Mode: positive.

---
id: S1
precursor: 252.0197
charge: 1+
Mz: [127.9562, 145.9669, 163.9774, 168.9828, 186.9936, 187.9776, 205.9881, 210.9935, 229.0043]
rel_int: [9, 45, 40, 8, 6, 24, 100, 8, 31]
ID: Likely inorganic or metal-containing ion. RT 14.6 min. Collision energy 35.

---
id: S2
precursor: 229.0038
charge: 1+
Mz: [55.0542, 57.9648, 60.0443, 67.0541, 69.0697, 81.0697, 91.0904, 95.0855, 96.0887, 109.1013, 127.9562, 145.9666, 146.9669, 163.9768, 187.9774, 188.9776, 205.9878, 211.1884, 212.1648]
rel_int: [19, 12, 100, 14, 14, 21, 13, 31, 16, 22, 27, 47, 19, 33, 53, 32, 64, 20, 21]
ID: Likely inorganic or metal-containing ion. A better scan would help confirm this. RT 14.7 min. Collision energy 35.

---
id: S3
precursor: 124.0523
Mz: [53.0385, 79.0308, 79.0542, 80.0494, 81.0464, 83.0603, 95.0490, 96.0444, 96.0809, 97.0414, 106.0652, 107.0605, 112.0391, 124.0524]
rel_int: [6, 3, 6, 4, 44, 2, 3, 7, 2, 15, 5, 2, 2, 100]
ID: Mass differences fit HCN to 97.0414, HNCO to 81.0464. By mass alone: 96.0444 C5H6NO+, 95.0490 C6H7O+, 80.0494 C5H6N+, 79.0542 C6H7+, 53.0385 C4H5+. Formula candidates: C3H11NO2P+ (score 0.08, explains 48%). The spectrum may be mixed. RT 14.6 min. Collision energy 35.

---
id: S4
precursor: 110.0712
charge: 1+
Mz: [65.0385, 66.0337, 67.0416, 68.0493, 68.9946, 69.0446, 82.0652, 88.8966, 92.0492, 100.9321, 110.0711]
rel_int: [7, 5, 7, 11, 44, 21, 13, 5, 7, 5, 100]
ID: Ion formula C5H8N3+; adduct and structure open. RT 14.7 min. Collision energy 35.

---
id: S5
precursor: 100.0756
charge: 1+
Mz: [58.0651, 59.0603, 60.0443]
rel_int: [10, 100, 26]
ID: Ion formula C5H10NO+; adduct and structure open. Much of the strong signal is not assigned to this ion. RT 14.7 min. Collision energy 35.

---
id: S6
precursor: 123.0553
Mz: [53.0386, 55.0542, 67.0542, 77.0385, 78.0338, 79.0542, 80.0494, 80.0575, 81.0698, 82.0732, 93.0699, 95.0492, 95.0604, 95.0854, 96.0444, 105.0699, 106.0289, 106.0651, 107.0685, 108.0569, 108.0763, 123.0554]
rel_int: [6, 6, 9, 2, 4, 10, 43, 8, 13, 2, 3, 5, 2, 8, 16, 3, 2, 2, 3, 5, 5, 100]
ann: ["C4H5+ (C2H2N2O lost)", "C4H7+ (C2N2O lost)", "C5H7+ (CN2O lost)", null, "C5H4N+ (CH3NO lost)", null, "C5H6N+ (HNCO lost)", null, null, null, null, null, "C5H7N2+ (CO lost)", null, "C5H6NO+ (HCN lost)", null, "C6H4NO+ (NH3 lost)", null, null, null, null, "precursor"]
ID: [M+H]+ of C6H6N2O; best candidate, uncertain: Nicotinamide, NC(=O)c1cccnc1. The spectrum may be mixed. RT 14.7 min. Collision energy 35.
Structure candidates for C6H6N2O [M+H]+, most likely first: Nicotinamide, NC(=O)c1cccnc1 (51%); something else (49%)

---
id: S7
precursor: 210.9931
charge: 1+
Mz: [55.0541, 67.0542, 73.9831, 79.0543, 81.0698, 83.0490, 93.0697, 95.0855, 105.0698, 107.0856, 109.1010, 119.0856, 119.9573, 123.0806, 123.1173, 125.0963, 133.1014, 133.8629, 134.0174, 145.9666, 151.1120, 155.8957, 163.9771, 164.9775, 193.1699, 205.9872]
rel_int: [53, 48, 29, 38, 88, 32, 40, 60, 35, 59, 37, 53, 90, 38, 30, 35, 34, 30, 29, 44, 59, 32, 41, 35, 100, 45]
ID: Likely inorganic or metal-containing ion. A better scan would help confirm this. RT 14.7 min. Collision energy 35.

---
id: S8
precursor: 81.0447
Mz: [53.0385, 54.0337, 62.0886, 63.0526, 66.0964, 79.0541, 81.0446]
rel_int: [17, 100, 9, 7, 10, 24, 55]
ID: Mass differences fit HCN to 54.0337. By mass alone: 54.0337 C3H4N+, 53.0385 C4H5+. Formula candidates: C4H5N2+ (score 0.67, explains 51%). The first would be C4H4N2 as [M+H]+. RT 14.6 min. Collision energy 35.

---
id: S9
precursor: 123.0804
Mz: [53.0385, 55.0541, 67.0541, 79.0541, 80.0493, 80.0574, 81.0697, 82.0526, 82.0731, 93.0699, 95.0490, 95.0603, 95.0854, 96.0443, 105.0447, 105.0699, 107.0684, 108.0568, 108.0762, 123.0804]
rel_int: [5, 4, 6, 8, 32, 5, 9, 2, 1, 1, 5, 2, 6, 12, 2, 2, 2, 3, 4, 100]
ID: C8H11O+; most likely C8H10O as [M+H]+. No structure assigned. The spectrum may be mixed. RT 14.6 min. Collision energy 35.

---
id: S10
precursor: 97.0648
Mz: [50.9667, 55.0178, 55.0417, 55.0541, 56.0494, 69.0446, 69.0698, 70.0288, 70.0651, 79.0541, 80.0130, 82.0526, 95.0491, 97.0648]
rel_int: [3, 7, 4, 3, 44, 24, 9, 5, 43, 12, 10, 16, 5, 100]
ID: By mass alone: 95.0491 C6H7O+, 79.0541 C6H7+, 69.0698 C5H9+, 69.0446 C3H5N2+, 56.0494 C3H6N+, 55.0541 C4H7+, 55.0178 C3H3O+. The spectrum may be mixed. RT 14.6 min. Collision energy 35.

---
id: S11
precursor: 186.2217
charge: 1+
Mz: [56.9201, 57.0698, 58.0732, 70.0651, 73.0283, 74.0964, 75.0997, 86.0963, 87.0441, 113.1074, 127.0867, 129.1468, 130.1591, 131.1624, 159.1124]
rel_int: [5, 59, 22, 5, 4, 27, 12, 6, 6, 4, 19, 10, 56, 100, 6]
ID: Ion formula C12H28N+; adduct and structure open. Much of the strong signal is not assigned to this ion. RT 14.7 min. Collision energy 35.

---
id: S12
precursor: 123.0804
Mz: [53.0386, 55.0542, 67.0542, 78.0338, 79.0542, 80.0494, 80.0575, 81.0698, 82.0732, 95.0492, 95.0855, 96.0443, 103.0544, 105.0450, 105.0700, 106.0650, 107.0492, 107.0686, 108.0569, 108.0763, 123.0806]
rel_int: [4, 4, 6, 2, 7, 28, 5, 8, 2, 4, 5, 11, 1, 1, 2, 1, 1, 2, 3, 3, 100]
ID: C8H11O+; most likely C8H10O as [M+H]+. No structure assigned. The spectrum may be mixed. RT 14.7 min. Collision energy 35.

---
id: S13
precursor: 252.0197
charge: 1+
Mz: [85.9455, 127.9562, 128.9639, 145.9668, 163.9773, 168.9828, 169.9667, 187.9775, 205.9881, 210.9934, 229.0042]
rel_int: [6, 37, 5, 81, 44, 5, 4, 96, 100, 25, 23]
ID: Likely inorganic or metal-containing ion. RT 14.7 min. Collision energy 35.

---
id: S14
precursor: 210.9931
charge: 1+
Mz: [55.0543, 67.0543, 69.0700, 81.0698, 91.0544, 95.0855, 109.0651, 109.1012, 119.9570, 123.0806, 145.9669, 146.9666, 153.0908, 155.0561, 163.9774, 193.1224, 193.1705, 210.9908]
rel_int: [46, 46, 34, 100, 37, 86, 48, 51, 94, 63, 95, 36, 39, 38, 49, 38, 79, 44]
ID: Likely inorganic or metal-containing ion. A better scan would help confirm this. RT 14.6 min. Collision energy 35.

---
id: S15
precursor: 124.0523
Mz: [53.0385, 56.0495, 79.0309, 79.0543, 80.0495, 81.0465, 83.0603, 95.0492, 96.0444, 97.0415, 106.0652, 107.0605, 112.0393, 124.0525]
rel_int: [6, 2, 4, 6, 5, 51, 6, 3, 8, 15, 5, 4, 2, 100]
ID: Mass differences fit HNCO to 81.0465. By mass alone: 96.0444 C5H6NO+, 95.0492 C6H7O+, 80.0495 C5H6N+, 79.0543 C6H7+, 53.0385 C4H5+. Formula candidates: C3H11NO2P+ (score 0.10, explains 47%). The spectrum may be mixed. RT 14.7 min. Collision energy 35.

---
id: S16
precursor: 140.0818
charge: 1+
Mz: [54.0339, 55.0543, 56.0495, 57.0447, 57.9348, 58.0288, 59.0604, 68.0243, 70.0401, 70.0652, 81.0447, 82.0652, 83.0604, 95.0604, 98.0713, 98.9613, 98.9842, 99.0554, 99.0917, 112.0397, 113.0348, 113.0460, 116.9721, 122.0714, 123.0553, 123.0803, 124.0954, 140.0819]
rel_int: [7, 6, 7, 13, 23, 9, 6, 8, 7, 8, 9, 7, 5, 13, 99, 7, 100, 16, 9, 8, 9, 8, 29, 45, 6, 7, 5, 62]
ann: ["C3H4N+ (C3H6N2O lost)", "C4H7+ (C2H3N3O lost)", "C3H6N+ (C3H4N2O lost)", "C2H5N2+ (C4H5NO lost)", null, "C2H4NO+ (C4H6N2 lost)", "C2H7N2+ (C4H3NO lost)", null, null, "C4H8N+ (C2H2N2O lost)", "C4H5N2+ (C2H5NO lost)", "C5H8N+ (CH2N2O lost)", "C4H7N2+ (C2H3NO lost)", "C5H7N2+ (CH3NO lost)", "C4H8N3+ (C2H2O lost)", null, null, "C4H7N2O+ (C2H3N lost)", null, null, null, null, null, "C6H8N3+ (H2O lost)", "C6H7N2O+ (NH3 lost)", null, null, "precursor"]
ID: C6H10N3O+; most likely C6H9N3O as [M+H]+. No structure assigned. Likely class: Organonitrogen compounds. The spectrum may be mixed. RT 14.7 min. Collision energy 35.

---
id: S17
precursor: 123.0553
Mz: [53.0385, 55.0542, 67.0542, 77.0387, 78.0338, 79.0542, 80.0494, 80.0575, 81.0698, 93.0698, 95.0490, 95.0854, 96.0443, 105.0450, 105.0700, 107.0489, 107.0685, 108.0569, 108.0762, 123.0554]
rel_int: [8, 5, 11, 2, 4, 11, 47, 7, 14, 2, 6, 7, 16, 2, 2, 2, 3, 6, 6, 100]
ann: ["C4H5+ (C2H2N2O lost)", "C4H7+ (C2N2O lost)", "C5H7+ (CN2O lost)", null, "C5H4N+ (CH3NO lost)", null, "C5H6N+ (HNCO lost)", null, null, null, null, null, "C5H6NO+ (HCN lost)", "C6H5N2+ (H2O lost)", null, null, null, null, null, "precursor"]
ID: [M+H]+ of C6H6N2O; best candidate, uncertain: Nicotinamide, NC(=O)c1cccnc1. The spectrum may be mixed. RT 14.6 min. Collision energy 35.
Structure candidates for C6H6N2O [M+H]+, most likely first: Nicotinamide, NC(=O)c1cccnc1 (51%); something else (49%)

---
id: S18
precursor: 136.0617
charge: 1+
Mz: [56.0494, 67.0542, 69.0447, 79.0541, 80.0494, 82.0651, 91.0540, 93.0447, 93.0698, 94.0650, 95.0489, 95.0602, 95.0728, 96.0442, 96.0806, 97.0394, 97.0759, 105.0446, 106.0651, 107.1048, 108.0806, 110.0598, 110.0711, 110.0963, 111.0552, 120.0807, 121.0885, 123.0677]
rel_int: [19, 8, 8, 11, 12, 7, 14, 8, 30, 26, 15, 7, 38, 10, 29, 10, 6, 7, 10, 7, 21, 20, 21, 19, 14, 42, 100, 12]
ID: Ion formula C5H6N5+; adduct and structure open. A better scan would help confirm this. Much of the strong signal is not assigned to this ion. RT 14.6 min. Collision energy 35.

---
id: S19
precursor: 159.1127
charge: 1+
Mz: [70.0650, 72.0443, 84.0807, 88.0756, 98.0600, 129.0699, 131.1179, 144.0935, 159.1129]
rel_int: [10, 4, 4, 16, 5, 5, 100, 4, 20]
ann: ["C4H8N+ (C3H7NO2 lost)", "C3H6NO+ (C4H9NO lost)", "C5H10N+ (C2H5NO2 lost)", "C4H10NO+ (C3H5NO lost)", "C5H8NO+ (C2H7NO lost)", null, "C6H15N2O+ (CO lost)", null, "precursor"]
ID: Likely 4-(2-hydroxyethyl)piperazine-1-carbaldehyde, O=CN1CCN(CCO)CC1 (C7H14N2O2, [M+H]+). Likely class: Diazinanes. RT 14.6 min. Collision energy 35.
Structure candidates for C7H14N2O2 [M+H]+, most likely first: 4-(2-hydroxyethyl)piperazine-1-carbaldehyde, O=CN1CCN(CCO)CC1 (73%); 1-(2-hydroxyethyl)-3-methylpiperazin-2-one, CC1NCCN(CCO)C1=O (3%); something else (24%)

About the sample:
Source: Homo sapiens
Mass spectrometer: Thermo Orbitrap Fusion Lumos Tribrid
Method: HILIC positive mode
Clinical group: leukemia
Material: pre-infusion CD19 CAR-T cells
Sample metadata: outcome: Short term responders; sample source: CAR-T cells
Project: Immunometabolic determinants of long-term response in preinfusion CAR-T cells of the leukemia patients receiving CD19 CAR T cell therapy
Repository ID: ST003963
